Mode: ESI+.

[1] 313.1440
- [91.0553,66]
- [149.0232,100] [C8H5O3+]
- [205.0856,27] [C12H13O3+]
- [313.1437,21] [precursor]
Identity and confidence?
[M+H]+ of C19H20O4; probably Benzyl butyl phthalate, CCCCOC(=O)c1ccccc1C(=O)OCc1ccccc1 or a near isomer. Class: Benzene and substituted derivatives. Retention 1.1 min.
Possible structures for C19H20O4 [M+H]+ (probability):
- Benzyl butyl phthalate, CCCCOC(=O)c1ccccc1C(=O)OCc1ccccc1, p=0.45
- not listed, p=0.55

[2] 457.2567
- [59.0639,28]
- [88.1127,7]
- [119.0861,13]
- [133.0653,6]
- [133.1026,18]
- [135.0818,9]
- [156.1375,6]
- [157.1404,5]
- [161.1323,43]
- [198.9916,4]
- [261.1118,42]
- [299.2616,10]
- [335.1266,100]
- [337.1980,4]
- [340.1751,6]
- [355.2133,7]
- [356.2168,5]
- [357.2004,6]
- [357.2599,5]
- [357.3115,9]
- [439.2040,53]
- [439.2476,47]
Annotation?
Best ion formula, uncertain: C25H38NaO6+. Retention 1.1 min.

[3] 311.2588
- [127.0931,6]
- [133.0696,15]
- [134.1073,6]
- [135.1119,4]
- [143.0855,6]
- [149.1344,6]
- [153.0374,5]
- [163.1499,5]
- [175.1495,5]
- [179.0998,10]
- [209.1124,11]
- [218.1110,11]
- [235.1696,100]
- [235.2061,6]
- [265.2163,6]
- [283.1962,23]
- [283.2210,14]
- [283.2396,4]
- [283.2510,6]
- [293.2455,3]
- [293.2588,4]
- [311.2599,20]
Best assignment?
Best ion formula, uncertain: C19H35O3+. This scan alone may not settle the call. Some main peaks are unassigned, so the spectrum may be mixed. Retention 1.1 min.

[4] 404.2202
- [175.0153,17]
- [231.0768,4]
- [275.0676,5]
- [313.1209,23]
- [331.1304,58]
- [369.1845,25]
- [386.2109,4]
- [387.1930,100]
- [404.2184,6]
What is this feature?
Neutral losses: NH3 to 387.1930, H2O + NH3 to 369.1845. Tentative formulas, best first: C24H31NNaO3+, score 0.15. Retention 0.8 min.

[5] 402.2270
- [133.0651,100] [C9H9O+]
- [235.1325,4]
- [251.1284,59] [C14H19O4+]
- [365.1376,18]
- [381.1099,12]
- [385.2018,15] [C23H29O5+]
- [402.2249,4] [precursor]
Best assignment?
Best ion formula, uncertain: C23H32NO5+. Retention 0.9 min.

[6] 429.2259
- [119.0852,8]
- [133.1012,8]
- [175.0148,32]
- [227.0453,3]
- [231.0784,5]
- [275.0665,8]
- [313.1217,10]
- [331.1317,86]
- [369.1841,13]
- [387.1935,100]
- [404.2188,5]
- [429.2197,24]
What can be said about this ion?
Best ion formula, uncertain: C25H33O6+. This scan alone may not settle the call. Some main peaks are unassigned, so the spectrum may be mixed. Retention 0.8 min.

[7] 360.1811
- [105.0342,11] [C7H5O+]
- [163.0754,100] [C10H11O2+]
- [343.1558,20] [C20H23O5+]
- [360.1802,4] [precursor]
Which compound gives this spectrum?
Tentatively Di(propylene glycol) dibenzoate, CC(COCC(C)OC(=O)c1ccccc1)OC(=O)c1ccccc1 or a related isomer (C20H22O5, [M+NH4]+). Retention 0.9 min.
Possible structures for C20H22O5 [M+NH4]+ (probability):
- Di(propylene glycol) dibenzoate, CC(COCC(C)OC(=O)c1ccccc1)OC(=O)c1ccccc1, p=0.40
- 3-(3-benzoyloxypropoxy)propyl benzoate, O=C(OCCCOCCCOC(=O)c1ccccc1)c1ccccc1, p=0.08
- 2-(2-benzoyloxypropoxy)propyl benzoate, CC(COC(=O)c1ccccc1)OCC(C)OC(=O)c1ccccc1, p=0.04
- 2-(1-benzoyloxypropan-2-yloxy)propyl benzoate, CC(COC(=O)c1ccccc1)OC(C)COC(=O)c1ccccc1, p=0.03
- not listed, p=0.45

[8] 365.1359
- [163.0755,100] [C10H11O2+]
- [343.1549,20]
- [360.1860,4]
- [365.1363,76] [precursor]
Annotation?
Tentatively Di(propylene glycol) dibenzoate, CC(COCC(C)OC(=O)c1ccccc1)OC(=O)c1ccccc1 or a related isomer (C20H22O5, [M+Na]+). Another ion of the same compound would help confirm this. Retention 0.9 min.

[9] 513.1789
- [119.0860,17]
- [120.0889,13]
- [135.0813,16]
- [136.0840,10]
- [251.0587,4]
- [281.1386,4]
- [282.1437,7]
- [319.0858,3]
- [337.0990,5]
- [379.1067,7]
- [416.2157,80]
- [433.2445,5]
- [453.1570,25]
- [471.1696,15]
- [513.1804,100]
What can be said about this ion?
Neutral losses: C2H2O to 471.1696, C2H4O2 to 453.1570. Low-mass fragments fit 135.0813 C9H11O+, 119.0860 C9H11+. Retention 0.7 min.

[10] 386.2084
- [83.0505,4]
- [175.0142,6]
- [257.0556,10]
- [313.1197,94] [C15H22O5P+]
- [334.2955,18]
- [369.1834,100] [C19H30O5P+]
- [386.2088,14] [precursor]
Best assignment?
Best ion formula, uncertain: C19H33NO5P+. Retention 0.8 min.

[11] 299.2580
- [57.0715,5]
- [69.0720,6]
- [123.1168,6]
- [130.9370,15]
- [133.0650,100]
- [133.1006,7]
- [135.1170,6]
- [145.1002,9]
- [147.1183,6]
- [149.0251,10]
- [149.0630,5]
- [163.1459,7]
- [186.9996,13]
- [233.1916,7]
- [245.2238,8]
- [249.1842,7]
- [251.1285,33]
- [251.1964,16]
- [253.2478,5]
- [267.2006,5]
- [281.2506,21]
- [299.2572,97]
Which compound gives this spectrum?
Best ion formula, uncertain: C18H35O3+. Retention 0.9 min.

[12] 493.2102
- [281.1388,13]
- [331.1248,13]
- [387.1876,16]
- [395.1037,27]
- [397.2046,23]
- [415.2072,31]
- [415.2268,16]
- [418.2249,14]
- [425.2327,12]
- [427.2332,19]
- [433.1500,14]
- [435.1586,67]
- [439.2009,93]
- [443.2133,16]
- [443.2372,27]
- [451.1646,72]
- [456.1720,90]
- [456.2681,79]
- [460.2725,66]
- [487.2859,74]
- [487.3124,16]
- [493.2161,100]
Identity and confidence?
Neutral losses: C3H6 to 451.1646. Retention 0.9 min.

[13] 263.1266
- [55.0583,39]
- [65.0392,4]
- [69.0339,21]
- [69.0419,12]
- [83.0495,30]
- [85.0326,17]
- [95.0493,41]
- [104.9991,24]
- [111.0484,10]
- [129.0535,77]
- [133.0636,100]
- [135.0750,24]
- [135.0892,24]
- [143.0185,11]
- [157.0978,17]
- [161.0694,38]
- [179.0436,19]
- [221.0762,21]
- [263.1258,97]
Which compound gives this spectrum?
Low-mass fragments fit 83.0495 C5H7O+, 69.0339 C4H5O+. Retention 1.0 min.

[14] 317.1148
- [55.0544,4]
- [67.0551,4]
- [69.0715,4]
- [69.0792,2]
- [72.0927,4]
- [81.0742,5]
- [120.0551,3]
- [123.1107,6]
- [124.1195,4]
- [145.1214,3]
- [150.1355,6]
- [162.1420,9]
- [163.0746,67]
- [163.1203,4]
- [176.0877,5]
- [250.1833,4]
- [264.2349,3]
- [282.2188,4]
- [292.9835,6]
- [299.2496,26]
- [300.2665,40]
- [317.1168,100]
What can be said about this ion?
Ion formula C16H22KO4+; adduct and structure open. This scan alone may not settle the call. Retention 0.9 min.

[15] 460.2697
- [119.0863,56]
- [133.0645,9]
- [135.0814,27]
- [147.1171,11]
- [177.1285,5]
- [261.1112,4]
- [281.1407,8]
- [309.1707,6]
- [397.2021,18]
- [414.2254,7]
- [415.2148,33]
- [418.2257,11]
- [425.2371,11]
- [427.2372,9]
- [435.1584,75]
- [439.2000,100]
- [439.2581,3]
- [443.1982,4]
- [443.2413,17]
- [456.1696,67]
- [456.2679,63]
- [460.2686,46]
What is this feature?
Neutral losses: NH3 to 443.2413. Low-mass fragments fit 147.1171 C11H15+, 135.0814 C9H11O+, 119.0863 C9H11+. Retention 0.9 min.

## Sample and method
Organism: Mus musculus
Genotype: Abca1/Abcg1 double knockout, cone specific
Material: retinal tissue
Time: 1 year old
Title: Metabolomics Workbench ST000682 - GNPS - Retinal tissue knockout to study efflux of cholesterol (AGCA1/G1 double KO - TY and LysM cre) - part II
Accession: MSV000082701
